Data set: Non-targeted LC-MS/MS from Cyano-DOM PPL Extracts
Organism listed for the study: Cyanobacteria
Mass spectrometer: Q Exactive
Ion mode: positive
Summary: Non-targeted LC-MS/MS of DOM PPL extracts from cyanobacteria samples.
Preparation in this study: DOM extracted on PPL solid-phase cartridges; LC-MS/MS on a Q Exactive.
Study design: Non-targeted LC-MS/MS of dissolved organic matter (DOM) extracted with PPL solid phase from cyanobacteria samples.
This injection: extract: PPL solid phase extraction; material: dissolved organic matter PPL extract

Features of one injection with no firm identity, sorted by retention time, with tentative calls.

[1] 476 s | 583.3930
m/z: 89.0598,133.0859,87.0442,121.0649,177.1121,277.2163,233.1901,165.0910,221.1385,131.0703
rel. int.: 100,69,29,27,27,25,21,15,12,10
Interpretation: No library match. No formula scored well. Low-mass fragments fit 131.0703 C6H11O3+, 121.0649 C8H9O+, 89.0598 C4H9O2+, 87.0442 C4H7O2+. Often a marker: 89.0598 (polyethylene glycol unit); isomers are possible.

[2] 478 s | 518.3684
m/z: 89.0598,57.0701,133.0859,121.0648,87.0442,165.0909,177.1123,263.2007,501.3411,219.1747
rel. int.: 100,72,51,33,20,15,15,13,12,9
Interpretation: Tentative composition C27H52NO8+. This spectrum alone may not be enough to confirm it. Confidence 0.54.
Annotated peaks: m/z 57.0701 C4H9+; m/z 87.0442 C4H7O2+; m/z 121.0648 C8H9O+; m/z 165.0909 C10H13O2+; m/z 219.1747 C15H23O+; m/z 263.2007 C17H27O2+; m/z 501.3411 C27H49O8+

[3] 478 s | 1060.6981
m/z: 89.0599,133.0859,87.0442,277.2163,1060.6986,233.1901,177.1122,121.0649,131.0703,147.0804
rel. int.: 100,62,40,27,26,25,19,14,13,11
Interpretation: [M+NH4]+ of C52H98O20; a weak lead is CC(C)(C)CC(C)(C)c1ccc(OCCOCCOCCOCCOCCOCCOCCOCCOCCOCCOCCOCCOCCOCCOCCOCCOCCOCCOCCO)cc1 or something close to it. Confidence 0.51.
Annotated peaks: m/z 87.0442 C4H7O2+; m/z 89.0599 C4H9O2+; m/z 121.0649 C8H9O+; m/z 131.0703 C6H11O3+; m/z 147.0804 C10H11O+; m/z 177.1122 C8H17O4+; m/z 233.1901 C16H25O+; m/z 277.2163 C18H29O2+; m/z 1060.6986 precursor
Possible structures for C52H98O20 [M+NH4]+ (probability): CC(C)(C)CC(C)(C)c1ccc(OCCOCCOCCOCCOCCOCCOCCOCCOCCOCCOCCOCCOCCOCCOCCOCCOCCOCCOCCO)cc1, p=0.42; CCCCCCCCc1ccc(OCCOCCOCCOCCOCCOCCOCCOCCOCCOCCOCCOCCOCCOCCOCCOCCOCCOCCOCCO)cc1, p=0.11; none of these, p=0.47

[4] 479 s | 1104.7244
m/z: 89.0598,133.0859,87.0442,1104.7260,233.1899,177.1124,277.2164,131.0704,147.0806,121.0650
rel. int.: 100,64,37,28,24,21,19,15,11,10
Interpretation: [M+NH4]+ of C54H102O21; a weak lead is CC(C)(C)CC(C)(C)c1ccc(OCCOCCOCCOCCOCCOCCOCCOCCOCCOCCOCCOCCOCCOCCOCCOCCOCCOCCOCCOCCO)cc1 or something close to it. Confidence 0.51.
Annotated peaks: m/z 87.0442 C4H7O2+; m/z 89.0598 C4H9O2+; m/z 121.0650 C8H9O+; m/z 131.0704 C6H11O3+; m/z 147.0806 C10H11O+; m/z 177.1124 C8H17O4+; m/z 233.1899 C16H25O+; m/z 277.2164 C18H29O2+; m/z 1104.7260 precursor
Possible structures for C54H102O21 [M+NH4]+ (probability): CC(C)(C)CC(C)(C)c1ccc(OCCOCCOCCOCCOCCOCCOCCOCCOCCOCCOCCOCCOCCOCCOCCOCCOCCOCCOCCOCCO)cc1, p=0.32; CCCCCCCCc1ccc(OCCOCCOCCOCCOCCOCCOCCOCCOCCOCCOCCOCCOCCOCCOCCOCCOCCOCCOCCOCCO)cc1, p=0.06; none of these, p=0.62

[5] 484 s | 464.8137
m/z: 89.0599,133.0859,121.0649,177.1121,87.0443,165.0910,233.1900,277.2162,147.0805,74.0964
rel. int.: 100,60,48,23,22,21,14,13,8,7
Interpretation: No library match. No formula scored well. Low-mass fragments fit 121.0649 C8H9O+, 89.0599 C4H9O2+, 87.0443 C4H7O2+, 74.0964 C4H12N+. Often a marker: 89.0599 (polyethylene glycol unit); isomers are possible.

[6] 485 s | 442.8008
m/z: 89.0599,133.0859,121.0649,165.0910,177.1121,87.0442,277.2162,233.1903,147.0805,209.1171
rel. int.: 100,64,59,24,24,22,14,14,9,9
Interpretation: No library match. No formula scored well. Low-mass fragments fit 121.0649 C8H9O+, 89.0599 C4H9O2+, 87.0442 C4H7O2+. Often a marker: 89.0599 (polyethylene glycol unit); isomers are possible.

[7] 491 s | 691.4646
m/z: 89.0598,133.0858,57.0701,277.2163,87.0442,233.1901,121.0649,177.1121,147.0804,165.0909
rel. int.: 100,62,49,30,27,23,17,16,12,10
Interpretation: Tentatively Octoxynol-11, CC(C)(C)CC(C)(C)c1ccc(OCCOCCOCCOCCOCCOCCOCCOCCOCCOCCOCCO)cc1 (C36H66O12, [M+H]+). Confidence 0.53.
Annotated peaks: m/z 57.0701 C4H9+; m/z 87.0442 C4H7O2+; m/z 89.0598 C4H9O2+; m/z 121.0649 C8H9O+; m/z 147.0804 C10H11O+; m/z 165.0909 C10H13O2+; m/z 177.1121 C8H17O4+; m/z 233.1901 C16H25O+; m/z 277.2163 C18H29O2+
Possible structures for C36H66O12 [M+H]+ (probability): Octoxynol-11, CC(C)(C)CC(C)(C)c1ccc(OCCOCCOCCOCCOCCOCCOCCOCCOCCOCCOCCO)cc1, p=0.53; CCCCCCCCc1ccc(OCCOCCOCCOCCOCCOCCOCCOCCOCCOCCOCCO)cc1, p=0.05; none of these, p=0.42

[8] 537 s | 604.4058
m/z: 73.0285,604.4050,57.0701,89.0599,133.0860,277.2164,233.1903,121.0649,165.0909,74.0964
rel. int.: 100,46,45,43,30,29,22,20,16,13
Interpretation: Likely formula C31H54O10 ([M+NH4]+, ion C31H58NO10+). Confidence 0.76.
Annotated peaks: m/z 57.0701 C4H9+; m/z 73.0285 C3H5O2+; m/z 89.0599 C4H9O2+; m/z 121.0649 C8H9O+; m/z 165.0909 C10H13O2+; m/z 233.1903 C16H25O+; m/z 277.2164 C18H29O2+; m/z 604.4050 precursor
Possible structures for C31H54O10 [M+NH4]+ (probability): CC(C)(C)CC(C)(C)c1ccc(OCCOCCOCCOCCOCCOCCOCCOCCOC=O)cc1 (in silico), p=0.17; none of these, p=0.83

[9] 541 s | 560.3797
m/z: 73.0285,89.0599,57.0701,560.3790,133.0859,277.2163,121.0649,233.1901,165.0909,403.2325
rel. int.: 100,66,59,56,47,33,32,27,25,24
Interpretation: Likely formula C29H50O9 ([M+NH4]+, ion C29H54NO9+). Confidence 0.83.
Annotated peaks: m/z 57.0701 C4H9+; m/z 73.0285 C3H5O2+; m/z 89.0599 C4H9O2+; m/z 121.0649 C8H9O+; m/z 165.0909 C10H13O2+; m/z 233.1901 C16H25O+; m/z 277.2163 C18H29O2+; m/z 403.2325 C20H35O8+; m/z 560.3790 precursor
Possible structures for C29H50O9 [M+NH4]+ (probability): CC(C)(C)CC(C)(C)c1ccc(OCCOCCOCCOCCOCCOCCOCCOC=O)cc1 (in silico), p=0.16; none of these, p=0.84
